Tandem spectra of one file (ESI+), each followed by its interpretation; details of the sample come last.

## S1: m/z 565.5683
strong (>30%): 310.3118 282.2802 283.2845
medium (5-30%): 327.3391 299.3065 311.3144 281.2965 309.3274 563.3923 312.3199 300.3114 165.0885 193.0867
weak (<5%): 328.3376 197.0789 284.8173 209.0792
Likely N-[2-(hexadecanoylamino)ethyl]octadecanamide, CCCCCCCCCCCCCCCCCC(=O)NCCNC(=O)CCCCCCCCCCCCCCC or a close isomer (C36H72N2O2, [M+H]+). Eluted at 9.9 min.
Chance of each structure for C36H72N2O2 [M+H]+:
- N-[2-(hexadecanoylamino)ethyl]octadecanamide, CCCCCCCCCCCCCCCCCC(=O)NCCNC(=O)CCCCCCCCCCCCCCC 73%
- something else 27%
Peak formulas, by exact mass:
- 281.2965: C18H37N2+
- 282.2802: C18H36NO+
- 299.3065: C18H39N2O+
- 309.3274: C20H41N2+
- 310.3118: C20H40NO+
- 327.3391: C20H43N2O+

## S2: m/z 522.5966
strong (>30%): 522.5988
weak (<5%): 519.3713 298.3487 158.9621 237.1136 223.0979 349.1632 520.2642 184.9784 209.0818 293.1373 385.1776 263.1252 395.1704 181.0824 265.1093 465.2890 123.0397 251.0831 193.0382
Tentative composition C36H76N+. A better scan would help confirm this. Eluted at 12.3 min.

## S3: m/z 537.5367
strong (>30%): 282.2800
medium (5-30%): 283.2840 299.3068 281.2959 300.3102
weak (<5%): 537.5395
Tentatively N-[2-(hexadecanoylamino)ethyl]hexadecanamide, CCCCCCCCCCCCCCCC(=O)NCCNC(=O)CCCCCCCCCCCCCCC or a related isomer (C34H68N2O2, [M+H]+). Likely class: Fatty Acyls. Eluted at 12.0 min.
Chance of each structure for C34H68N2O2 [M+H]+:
- N-[2-(hexadecanoylamino)ethyl]hexadecanamide, CCCCCCCCCCCCCCCC(=O)NCCNC(=O)CCCCCCCCCCCCCCC 68%
- something else 32%
Peak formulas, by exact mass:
- 281.2959: C18H37N2+
- 282.2800: C18H36NO+
- 299.3068: C18H39N2O+
- 537.5395: C34H69N2O2+ precursor

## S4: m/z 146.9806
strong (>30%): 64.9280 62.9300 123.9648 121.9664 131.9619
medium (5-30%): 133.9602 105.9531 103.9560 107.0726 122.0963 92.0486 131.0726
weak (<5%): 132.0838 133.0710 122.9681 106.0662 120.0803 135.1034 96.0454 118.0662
Reads as inorganic or metal-containing ion. Eluted at 13.2 min.

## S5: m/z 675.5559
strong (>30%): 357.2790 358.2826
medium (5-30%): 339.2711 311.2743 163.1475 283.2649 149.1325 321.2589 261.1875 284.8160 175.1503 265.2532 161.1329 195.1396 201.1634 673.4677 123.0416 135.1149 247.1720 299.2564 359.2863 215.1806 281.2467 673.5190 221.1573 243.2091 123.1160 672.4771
Likely formula C42H74O6 ([M+H]+, ion C42H75O6+). Likely class: Steroids and steroid derivatives. Eluted at 10.4 min.
Chance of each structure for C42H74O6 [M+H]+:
- CCCCCCC(O)CCCCCCCCCCC(=O)OC1CCC2(C)C(CCC3C2CC(O)C2(C)C(C(C)CCC(=O)O)CCC32)C1 (in silico) 8%
- CCCCCCC(O)CCCCCCCCCCC(=O)OC1CCC2(C)C(C1)CC(O)C1C2CCC2(C)C(C(C)CCC(=O)O)CCC12 (in silico) 6%
- something else 86%
Peak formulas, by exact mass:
- 123.1160: C9H15+
- 149.1325: C11H17+
- 161.1329: C12H17+
- 163.1475: C12H19+
- 175.1503: C13H19+
- 195.1396: C12H19O2+
- 201.1634: C15H21+
- 215.1806: C16H23+
- 221.1573: C14H21O2+
- 247.1720: C16H23O2+
- 261.1875: C17H25O2+
- 265.2532: C18H33O+
- 281.2467: C18H33O2+
- 283.2649: C18H35O2+
- 299.2564: C18H35O3+
- 311.2743: C23H35+
- 321.2589: C24H33+
- 339.2711: C24H35O+
- 357.2790: C24H37O2+

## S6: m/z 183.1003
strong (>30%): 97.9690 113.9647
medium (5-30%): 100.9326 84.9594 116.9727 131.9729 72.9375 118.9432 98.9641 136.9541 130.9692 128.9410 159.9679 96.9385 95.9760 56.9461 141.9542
Reads as inorganic or metal-containing ion. Eluted at 13.7 min.

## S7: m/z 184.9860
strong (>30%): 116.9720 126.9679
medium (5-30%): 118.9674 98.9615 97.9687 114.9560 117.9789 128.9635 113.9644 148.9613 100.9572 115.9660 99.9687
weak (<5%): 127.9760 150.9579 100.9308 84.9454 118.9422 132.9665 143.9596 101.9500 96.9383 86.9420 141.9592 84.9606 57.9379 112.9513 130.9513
Reads as inorganic or metal-containing ion. Eluted at 13.2 min.

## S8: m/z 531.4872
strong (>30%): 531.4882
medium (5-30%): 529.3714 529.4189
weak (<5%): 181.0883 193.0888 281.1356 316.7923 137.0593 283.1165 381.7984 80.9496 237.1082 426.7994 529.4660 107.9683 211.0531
Ion formula C32H64N2NaO2+; adduct and structure open. This ion alone may not settle the call. Eluted at 11.2 min.

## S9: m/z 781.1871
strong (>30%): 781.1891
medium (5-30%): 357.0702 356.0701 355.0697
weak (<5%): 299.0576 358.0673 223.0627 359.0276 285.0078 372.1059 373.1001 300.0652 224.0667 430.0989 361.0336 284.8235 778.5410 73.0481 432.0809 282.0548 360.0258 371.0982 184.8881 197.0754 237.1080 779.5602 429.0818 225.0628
Reads as siloxane background ion. A better scan would help confirm this. Eluted at 10.6 min.

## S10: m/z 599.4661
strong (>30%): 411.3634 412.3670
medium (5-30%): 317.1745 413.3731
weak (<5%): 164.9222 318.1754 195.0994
Formula candidates: C33H63N2O7+ (85% of fragment height). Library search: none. Eluted at 10.7 min.

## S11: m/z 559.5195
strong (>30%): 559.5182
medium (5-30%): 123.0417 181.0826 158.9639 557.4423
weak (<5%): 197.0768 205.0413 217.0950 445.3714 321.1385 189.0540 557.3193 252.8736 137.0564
Reads as inorganic or metal-containing ion. A better scan would help confirm this. Eluted at 12.5 min.

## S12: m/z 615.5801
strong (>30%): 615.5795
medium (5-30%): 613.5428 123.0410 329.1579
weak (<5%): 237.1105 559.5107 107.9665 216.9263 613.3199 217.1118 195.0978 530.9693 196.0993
Reads as inorganic or metal-containing ion. A better scan would help confirm this. Eluted at 12.0 min.

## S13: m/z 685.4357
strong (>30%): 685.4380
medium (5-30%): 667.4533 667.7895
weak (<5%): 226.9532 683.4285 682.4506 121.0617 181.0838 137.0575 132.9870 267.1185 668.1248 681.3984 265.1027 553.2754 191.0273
Ion formula C42H63NaO4P+; adduct and structure open. This ion alone may not settle the call. Eluted at 11.9 min.

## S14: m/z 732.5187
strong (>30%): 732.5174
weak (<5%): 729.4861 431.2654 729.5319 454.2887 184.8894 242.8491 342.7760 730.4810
Ion formula C44H71NNaO6+; adduct and structure open. This ion alone may not settle the call. Eluted at 10.3 min.

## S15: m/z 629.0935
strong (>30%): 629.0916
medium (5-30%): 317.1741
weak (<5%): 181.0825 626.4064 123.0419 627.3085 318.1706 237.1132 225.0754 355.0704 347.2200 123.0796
Formula candidates: C24H25N2O16S+ (77% of fragment height). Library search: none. Eluted at 11.2 min.

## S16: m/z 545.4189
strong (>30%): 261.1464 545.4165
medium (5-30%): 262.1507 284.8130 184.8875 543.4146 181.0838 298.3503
Likely formula C32H58O5 ([M+Na]+, ion C32H58NaO5+). Eluted at 10.4 min.
Chance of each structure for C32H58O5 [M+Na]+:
- CCCCCCCCCCCCCCCCCC(=O)OC1CCC(C)C23OC(C)C(CC(O)C12C)C3O (in silico) 4%
- CCCCCCCCCCCCCCCCCC(=O)OC1CCC(O)C2CC(=O)OC(C)CCCCC12 (in silico) 3%
- CCCCCCCCCCCCCCCCCOC1OC2OC3(C)CCC4C(C)CCC(C1C)C24OO3 (in silico) 3%
- something else 90%
Peak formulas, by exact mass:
- 181.0838: C8H14NaO3+
- 261.1464: C14H22NaO3+

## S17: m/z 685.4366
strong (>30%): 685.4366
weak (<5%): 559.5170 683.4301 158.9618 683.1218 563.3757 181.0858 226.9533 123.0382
Tentative composition C42H63NaO4P+. This ion alone may not settle the call. Eluted at 12.1 min.

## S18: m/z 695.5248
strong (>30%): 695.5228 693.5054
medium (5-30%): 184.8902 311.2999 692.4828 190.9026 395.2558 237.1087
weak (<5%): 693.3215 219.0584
Ion formula C42H72NaO6+; adduct and structure open. This ion alone may not settle the call. Eluted at 10.2 min.

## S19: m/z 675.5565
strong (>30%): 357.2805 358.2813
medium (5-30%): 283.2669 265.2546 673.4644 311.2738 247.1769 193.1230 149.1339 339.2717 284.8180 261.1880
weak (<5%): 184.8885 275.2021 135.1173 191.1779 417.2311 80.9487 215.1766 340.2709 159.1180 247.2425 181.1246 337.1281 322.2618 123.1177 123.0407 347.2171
Likely formula C42H74O6 ([M+H]+, ion C42H75O6+). Likely class: Steroids and steroid derivatives. Eluted at 10.4 min.
Chance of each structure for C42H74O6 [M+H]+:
- CCCCCCC(O)CCCCCCCCCCC(=O)OC1CCC2(C)C(CCC3C2CC(O)C2(C)C(C(C)CCC(=O)O)CCC32)C1 (in silico) 8%
- CCCCCCC(O)CCCCCCCCCCC(=O)OC1CCC2(C)C(C1)CC(O)C1C2CCC2(C)C(C(C)CCC(=O)O)CCC12 (in silico) 6%
- something else 86%
Peak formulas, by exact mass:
- 135.1173: C10H15+
- 149.1339: C11H17+
- 193.1230: C12H17O2+
- 261.1880: C17H25O2+
- 265.2546: C18H33O+
- 275.2021: C18H27O2+
- 283.2669: C18H35O2+
- 311.2738: C23H35+
- 339.2717: C24H35O+
- 357.2805: C24H37O2+

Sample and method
Organism or sample type: Homo sapiens
MS platform: maXis
Study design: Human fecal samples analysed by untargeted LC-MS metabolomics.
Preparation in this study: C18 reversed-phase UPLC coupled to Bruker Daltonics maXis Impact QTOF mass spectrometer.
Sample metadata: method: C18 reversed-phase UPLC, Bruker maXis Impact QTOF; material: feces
Project: ONR - Human- QTOF
